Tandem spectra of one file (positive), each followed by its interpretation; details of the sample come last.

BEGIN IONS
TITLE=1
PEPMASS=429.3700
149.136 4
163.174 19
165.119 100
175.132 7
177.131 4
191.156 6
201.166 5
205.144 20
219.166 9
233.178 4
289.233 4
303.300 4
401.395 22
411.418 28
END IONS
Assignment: The ion is C29H49O2+. This scan alone may not settle the call. Some main peaks are unassigned, so the spectrum may be mixed. Retention time: 1145 s.

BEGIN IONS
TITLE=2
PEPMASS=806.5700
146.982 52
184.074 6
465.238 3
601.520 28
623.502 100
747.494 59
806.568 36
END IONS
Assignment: Probably PC 36:3, C44H82NO8P, as [M+Na]+. Retention time: 1152 s.
Assigned peaks: 146.982: C2H5NaO4P+; 601.520: C39H69O4+; 747.494: C41H73NaO8P+ (loss of C3H9N); 806.568: precursor

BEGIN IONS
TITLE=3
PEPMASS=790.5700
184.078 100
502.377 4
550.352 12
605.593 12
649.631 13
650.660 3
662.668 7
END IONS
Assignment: Ion formula probably C46H81NO7P+. This scan alone may not settle the call. Some main peaks are unassigned, so the spectrum may be mixed. Retention time: 1153 s.

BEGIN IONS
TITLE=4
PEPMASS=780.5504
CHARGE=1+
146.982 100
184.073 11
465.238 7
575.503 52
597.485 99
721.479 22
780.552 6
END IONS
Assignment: C42H80NNaO8P+; most likely C42H80NO8P as [M+Na]+. No structure assigned. Class: Glycerophospholipids. Retention time: 1157 s.
Assigned peaks: 146.982: C2H5NaO4P+; 465.238: C23H39NaO6P+; 575.503: C37H67O4+; 721.479: C39H71NaO8P+ (loss of C3H9N); 780.552: precursor

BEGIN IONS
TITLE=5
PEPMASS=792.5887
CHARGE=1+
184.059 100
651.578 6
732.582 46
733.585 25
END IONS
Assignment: Ion formula probably C46H83NO7P+. Retention time: 1170 s.

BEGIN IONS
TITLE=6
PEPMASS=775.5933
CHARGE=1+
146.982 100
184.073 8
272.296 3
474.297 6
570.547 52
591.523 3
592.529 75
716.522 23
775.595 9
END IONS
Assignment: Ion formula probably C42H84N2O8P+. This scan alone may not settle the call. Retention time: 1172 s.
Assigned peaks: 184.073: C5H15NO4P+; 474.297: C24H45NO6P+; 592.529: C37H70NO4+; 716.522: C39H75NO8P+ (loss of C3H9N); 775.595: precursor

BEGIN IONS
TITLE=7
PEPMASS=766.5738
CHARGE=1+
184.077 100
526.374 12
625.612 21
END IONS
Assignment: The ion is C44H81NO7P+. Retention time: 1178 s.

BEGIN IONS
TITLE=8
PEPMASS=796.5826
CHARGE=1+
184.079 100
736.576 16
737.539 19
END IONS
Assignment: The ion is C45H83NO8P+. This scan alone may not settle the call. Some main peaks are unassigned, so the spectrum may be mixed. Retention time: 1182 s.

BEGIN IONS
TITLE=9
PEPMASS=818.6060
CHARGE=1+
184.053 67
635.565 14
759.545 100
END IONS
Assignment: Ion formula probably C48H85NO7P+. This scan alone may not settle the call. Some main peaks are unassigned, so the spectrum may be mixed. Retention time: 1185 s.

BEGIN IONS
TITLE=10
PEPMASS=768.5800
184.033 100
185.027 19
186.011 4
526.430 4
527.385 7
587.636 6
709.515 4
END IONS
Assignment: Ion formula probably C44H81NO7P+. What was isolated is the M+2 isotope of that ion. Retention time: 1190 s.

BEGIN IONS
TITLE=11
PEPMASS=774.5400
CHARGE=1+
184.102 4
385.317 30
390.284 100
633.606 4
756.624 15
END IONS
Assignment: The ion is C45H77NO7P+. This scan alone may not settle the call. Retention time: 1190 s.

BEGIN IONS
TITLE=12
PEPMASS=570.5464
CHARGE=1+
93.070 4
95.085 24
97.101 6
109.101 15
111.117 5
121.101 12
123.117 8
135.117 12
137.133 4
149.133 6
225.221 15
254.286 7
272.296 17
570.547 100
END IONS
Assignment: Ion formula probably C35H72NO4+. This scan alone may not settle the call. Retention time: 1192 s.
Assigned peaks: 93.070: C7H9+; 95.085: C7H11+; 97.101: C7H13+; 109.101: C8H13+; 111.117: C8H15+; 121.101: C9H13+; 123.117: C9H15+; 135.117: C10H15+; 137.133: C10H17+; 149.133: C11H17+; 225.221: C15H29O+; 570.547: precursor

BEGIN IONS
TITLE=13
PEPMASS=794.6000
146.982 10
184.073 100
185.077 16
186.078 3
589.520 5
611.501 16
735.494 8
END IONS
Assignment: Ion formula probably C46H85NO7P+. Class: Glycerophospholipids. Retention time: 1195 s.
Assigned peaks: 184.073: C5H15NO4P+; 589.520: C38H69O4+

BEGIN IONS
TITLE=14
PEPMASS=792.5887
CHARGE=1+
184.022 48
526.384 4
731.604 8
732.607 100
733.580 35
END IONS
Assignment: Ion formula probably C46H83NO7P+. Class: Glycerophospholipids. Retention time: 1197 s.

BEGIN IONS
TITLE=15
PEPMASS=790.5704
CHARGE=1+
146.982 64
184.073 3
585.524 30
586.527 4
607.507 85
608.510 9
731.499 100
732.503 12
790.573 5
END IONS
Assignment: C44H82NNaO7P+; most likely C44H82NO7P as [M+Na]+. No structure assigned. Class: Glycerophospholipids. Retention time: 1200 s.
Assigned peaks: 146.982: C2H5NaO4P+; 585.524: C39H69O3+; 731.499: C41H73NaO7P+ (loss of C3H9N); 790.573: precursor

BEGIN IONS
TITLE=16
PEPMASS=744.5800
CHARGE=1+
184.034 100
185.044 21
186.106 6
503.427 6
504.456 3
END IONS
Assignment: Ion formula probably C42H81NO7P+. What was isolated is the M+2 isotope of that ion. Retention time: 1202 s.

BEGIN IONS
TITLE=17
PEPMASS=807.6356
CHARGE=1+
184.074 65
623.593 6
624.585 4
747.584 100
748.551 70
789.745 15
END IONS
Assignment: Ion formula probably C47H88N2O6P+. Retention time: 1202 s.

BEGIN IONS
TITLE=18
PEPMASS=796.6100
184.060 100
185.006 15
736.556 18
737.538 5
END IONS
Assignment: A weak lead: PC O-38:5, C46H84NO7P, [M+H]+. What was isolated is the M+2 isotope of that ion. Retention time: 1205 s.

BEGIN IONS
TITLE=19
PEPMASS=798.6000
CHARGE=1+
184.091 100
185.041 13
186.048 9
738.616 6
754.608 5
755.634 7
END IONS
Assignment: Ion formula probably C45H85NO8P+. This scan alone may not settle the call. Some main peaks are unassigned, so the spectrum may be mixed. Retention time: 1205 s.

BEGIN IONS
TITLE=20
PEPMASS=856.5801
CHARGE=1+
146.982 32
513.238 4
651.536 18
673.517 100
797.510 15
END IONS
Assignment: A weak lead: PC 40:6, C48H84NO8P, [M+Na]+. Retention time: 1215 s.
Assigned peaks: 146.982: C2H5NaO4P+; 651.536: C43H71O4+; 797.510: C45H75NaO8P+ (loss of C3H9N)

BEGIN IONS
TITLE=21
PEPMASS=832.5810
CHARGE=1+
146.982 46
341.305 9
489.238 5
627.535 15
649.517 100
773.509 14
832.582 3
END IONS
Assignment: A weak lead: PC 38:4, C46H84NO8P, [M+Na]+. Retention time: 1243 s.
Assigned peaks: 146.982: C2H5NaO4P+; 341.305: C21H41O3+; 489.238: C25H39NaO6P+; 627.535: C41H71O4+; 773.509: C43H75NaO8P+ (loss of C3H9N); 832.582: precursor

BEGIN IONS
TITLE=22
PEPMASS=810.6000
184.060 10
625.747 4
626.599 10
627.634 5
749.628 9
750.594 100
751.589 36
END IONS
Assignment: C46H85NO8P+; most likely C46H84NO8P as [M+H]+. No structure assigned. Class: Glycerophospholipids. This scan alone may not settle the call. Retention time: 1257 s.
Assigned peaks: 184.060: C8H10NO4+; 750.594: C45H83O6P+•; 751.589: C44H82NO6P+•

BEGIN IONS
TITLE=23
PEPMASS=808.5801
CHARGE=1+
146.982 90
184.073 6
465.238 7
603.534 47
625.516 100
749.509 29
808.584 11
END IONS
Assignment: Ion formula probably C44H84NNaO8P+. Class: Glycerophospholipids. Retention time: 1263 s.
Assigned peaks: 146.982: C2H5NaO4P+; 465.238: C23H39NaO6P+; 603.534: C39H71O4+; 749.509: C41H75NaO8P+ (loss of C3H9N); 808.584: precursor

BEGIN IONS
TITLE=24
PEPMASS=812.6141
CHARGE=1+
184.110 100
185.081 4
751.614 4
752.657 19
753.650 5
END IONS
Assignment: C46H87NO8P+; most likely C46H86NO8P as [M+H]+. No structure assigned. This scan alone may not settle the call. Retention time: 1267 s.
Assigned peaks: 184.110: C6H19NO3P+; 185.081: C9H13O4+

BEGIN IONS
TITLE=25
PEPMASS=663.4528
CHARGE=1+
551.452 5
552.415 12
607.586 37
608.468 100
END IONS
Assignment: The ion is C42H64O4P+. This scan alone may not settle the call. Some main peaks are unassigned, so the spectrum may be mixed. Retention time: 1270 s.

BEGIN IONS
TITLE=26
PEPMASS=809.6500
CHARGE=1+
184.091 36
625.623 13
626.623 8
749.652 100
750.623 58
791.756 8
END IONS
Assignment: Ion formula probably C47H90N2O6P+. This scan alone may not settle the call. Retention time: 1272 s.

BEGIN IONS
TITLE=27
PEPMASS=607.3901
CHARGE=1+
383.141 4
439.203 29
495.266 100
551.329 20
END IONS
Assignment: C38H56O4P+; most likely C38H55O4P as [M+H]+. No structure assigned. Class: Organic phosphoric acids and derivatives. Retention time: 1272 s.
Assigned peaks: 439.203: C26H32O4P+; 495.266: C30H40O4P+; 551.329: C34H48O4P+ (loss of C4H8)
Candidates for C38H55O4P [M+H]+, with the chance of each: CC(C)(C)c1ccc(OP(=O)(Oc2ccc(C(C)(C)C)cc2C(C)(C)C)Oc2ccc(C(C)(C)C)cc2C(C)(C)C)cc1 (in silico): 0.16; (2-tert-butylphenyl) bis(2,4-ditert-butylphenyl) phosphate, CC(C)(C)c1ccc(OP(=O)(Oc2ccccc2C(C)(C)C)Oc2ccc(C(C)(C)C)cc2C(C)(C)C)c(C(C)(C)C)c1: 0.04; none of these: 0.80

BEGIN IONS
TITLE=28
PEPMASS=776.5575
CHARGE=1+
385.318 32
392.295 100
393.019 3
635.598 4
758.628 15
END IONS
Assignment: Ion formula probably C45H79NO7P+. Retention time: 1290 s.
Assigned peaks: 392.295: C27H38NO+

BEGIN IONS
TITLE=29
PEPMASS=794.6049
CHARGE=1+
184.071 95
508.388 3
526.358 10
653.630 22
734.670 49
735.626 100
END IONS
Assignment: Ion formula probably C46H85NO7P+. This scan alone may not settle the call. Some main peaks are unassigned, so the spectrum may be mixed. Retention time: 1299 s.

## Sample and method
Organism or sample type: Homo sapiens
Acquired on: LTQ Velos ETD
Study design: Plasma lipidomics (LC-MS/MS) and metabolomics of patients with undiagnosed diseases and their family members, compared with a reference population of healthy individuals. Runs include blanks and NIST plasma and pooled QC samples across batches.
Method: LC-MS/MS lipidomics, positive mode
Material: blood plasma
Data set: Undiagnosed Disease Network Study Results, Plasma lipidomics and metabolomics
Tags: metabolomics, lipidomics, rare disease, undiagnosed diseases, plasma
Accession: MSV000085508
